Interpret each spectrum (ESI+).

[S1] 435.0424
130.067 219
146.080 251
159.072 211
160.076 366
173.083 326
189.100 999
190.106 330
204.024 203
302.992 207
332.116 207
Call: Low-mass fragments fit 146.080 C6H12NO3+. Eluted at 244 s.

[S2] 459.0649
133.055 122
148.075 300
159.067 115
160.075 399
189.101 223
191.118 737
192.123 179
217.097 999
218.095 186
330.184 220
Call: Best ion formula, uncertain: C23H16NaO9+. Another ion of the same compound would help confirm this. Some main peaks are unassigned, so the spectrum may be mixed. Eluted at 259 s.

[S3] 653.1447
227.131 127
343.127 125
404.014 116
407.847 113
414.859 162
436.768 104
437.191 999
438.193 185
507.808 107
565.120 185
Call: Formula candidates: C27H34KO16+, score 0.10. Eluted at 323 s.

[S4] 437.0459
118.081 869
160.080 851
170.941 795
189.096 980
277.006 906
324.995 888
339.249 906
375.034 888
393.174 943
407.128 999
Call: Best ion formula, uncertain: C23H20Cl2NaOS+. Another ion of the same compound would help confirm this. Some main peaks are unassigned, so the spectrum may be mixed. Eluted at 345 s.

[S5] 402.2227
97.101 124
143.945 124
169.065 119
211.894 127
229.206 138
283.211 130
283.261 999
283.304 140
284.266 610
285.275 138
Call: Low-mass fragments fit 97.101 C7H13+. Eluted at 351 s.

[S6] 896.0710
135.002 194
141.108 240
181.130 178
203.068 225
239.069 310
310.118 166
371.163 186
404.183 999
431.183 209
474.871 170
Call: No annotation. Eluted at 355 s.

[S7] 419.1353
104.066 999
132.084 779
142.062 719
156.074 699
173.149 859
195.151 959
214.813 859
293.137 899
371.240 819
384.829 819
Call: Formula candidates: C20H21F2N4O2S+, score 0.87. If right, neutral C20H20F2N4O2S, [M+H]+. Eluted at 383 s.

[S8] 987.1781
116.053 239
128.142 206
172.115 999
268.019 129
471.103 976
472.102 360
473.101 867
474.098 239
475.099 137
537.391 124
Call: Low-mass fragments fit 128.142 C8H18N+. Eluted at 468 s.

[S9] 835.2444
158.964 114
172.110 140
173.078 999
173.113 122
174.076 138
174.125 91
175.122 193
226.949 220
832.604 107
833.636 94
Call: Not annotated. Eluted at 526 s.

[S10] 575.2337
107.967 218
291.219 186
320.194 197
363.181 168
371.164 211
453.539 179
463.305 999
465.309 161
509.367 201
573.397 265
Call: Formula candidates: C28H39N4O5S2+, score 0.14; C30H41Cl2N4OS+, score 0.08. Eluted at 531 s.

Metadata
Acquired on: maXis
Study design: Spectral library of NIH Natural Product Library compounds, each acquired as a single pure compound at 10 µM in methanol by LC-MS/MS. There is no biological comparison; the runs serve as reference spectra.
Preparation in this study: Compounds diluted from 10 mM DMSO stock to 10 µM in methanol; Kinetex C18 column, 7 min water-acetonitrile gradient with 0.1% formic acid; maXis qTOF, positive ESI, data-dependent MS/MS.
This injection: method: Bruker maXis qTOF, positive ESI, C18 reversed phase LC-MS/MS; material: natural product library compound MLS001075745; run type: standard
Data set: NIH Natural Products Library
Repository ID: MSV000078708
